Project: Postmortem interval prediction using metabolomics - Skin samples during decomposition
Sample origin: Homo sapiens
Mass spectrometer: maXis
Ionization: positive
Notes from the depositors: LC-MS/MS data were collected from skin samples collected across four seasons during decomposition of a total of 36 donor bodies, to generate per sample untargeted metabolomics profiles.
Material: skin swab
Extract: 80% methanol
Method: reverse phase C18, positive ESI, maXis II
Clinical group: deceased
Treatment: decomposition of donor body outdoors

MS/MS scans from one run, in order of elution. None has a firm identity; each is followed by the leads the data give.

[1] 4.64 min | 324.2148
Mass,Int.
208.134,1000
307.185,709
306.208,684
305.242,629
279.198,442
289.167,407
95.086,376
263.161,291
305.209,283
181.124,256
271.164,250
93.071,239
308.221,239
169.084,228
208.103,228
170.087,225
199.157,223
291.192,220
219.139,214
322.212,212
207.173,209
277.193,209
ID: Tentative composition C18H30NO4+.

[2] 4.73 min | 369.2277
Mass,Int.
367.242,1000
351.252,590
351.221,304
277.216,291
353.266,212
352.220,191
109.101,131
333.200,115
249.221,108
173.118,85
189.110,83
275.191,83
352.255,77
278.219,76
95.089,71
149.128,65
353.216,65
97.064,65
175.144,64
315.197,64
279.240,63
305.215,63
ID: Mass differences fit H2O to 351.221. Formula: undetermined. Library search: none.

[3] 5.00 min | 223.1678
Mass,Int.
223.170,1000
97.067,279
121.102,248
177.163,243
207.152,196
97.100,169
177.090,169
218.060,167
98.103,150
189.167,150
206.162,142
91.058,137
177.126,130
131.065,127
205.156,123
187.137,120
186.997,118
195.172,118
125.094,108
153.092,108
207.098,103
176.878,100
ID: Tentative composition C14H23O2+.

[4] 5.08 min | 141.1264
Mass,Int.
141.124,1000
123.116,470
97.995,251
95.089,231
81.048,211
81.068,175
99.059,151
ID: Ion C9H17O+, likely [M+H]+ of C9H16O; structure open.

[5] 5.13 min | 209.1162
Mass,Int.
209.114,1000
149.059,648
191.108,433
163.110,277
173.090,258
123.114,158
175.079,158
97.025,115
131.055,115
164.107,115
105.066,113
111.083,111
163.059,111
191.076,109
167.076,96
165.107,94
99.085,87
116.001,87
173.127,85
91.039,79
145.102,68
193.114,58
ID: Mass differences fit CH2O2 to 163.110, CH2O2 + H2O to 145.102. Tentative formulas, best first: C12H17O3+ (score 0.79, explains 33%). If C12H17O3+: peaks explained: 191.108 C12H15O2+, 163.110 C11H15O+, 149.059 C9H9O2+, 145.102 C11H13+, 91.039 C3H7O3+. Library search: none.

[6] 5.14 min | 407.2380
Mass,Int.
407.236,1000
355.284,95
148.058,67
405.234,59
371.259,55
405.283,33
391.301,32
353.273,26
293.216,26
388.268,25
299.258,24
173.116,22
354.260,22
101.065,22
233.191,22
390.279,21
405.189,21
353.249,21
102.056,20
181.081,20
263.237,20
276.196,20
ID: Fragments with one fitting formula: 102.056 C4H8NO2+. Formula: undetermined. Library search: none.

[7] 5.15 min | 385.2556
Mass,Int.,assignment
293.209,1000,C18H29O3+ (C3H8O3 lost)
367.249,978,C21H35O5+ (H2O lost)
368.248,199,
294.214,161,
385.250,157,
275.201,151,C18H27O2+
294.196,134,
229.138,103,
367.193,102,
173.119,101,C9H17O3+
295.220,99,
285.165,96,
383.247,87,
189.113,87,C9H17O4+
347.226,81,
383.209,81,
365.232,73,
286.172,72,
383.182,68,
243.151,63,
99.083,61,
265.212,58,
ID: Tentative composition C21H37O6+. The call may need more than this one scan. (p = 0.59)

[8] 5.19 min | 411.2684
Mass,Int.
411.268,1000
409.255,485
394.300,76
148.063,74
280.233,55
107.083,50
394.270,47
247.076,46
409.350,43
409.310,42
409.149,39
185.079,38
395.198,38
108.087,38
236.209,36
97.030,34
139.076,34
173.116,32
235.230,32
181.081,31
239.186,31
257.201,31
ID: Fragments with one fitting formula: 97.030 C5H5O2+. Formula: undetermined. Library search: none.
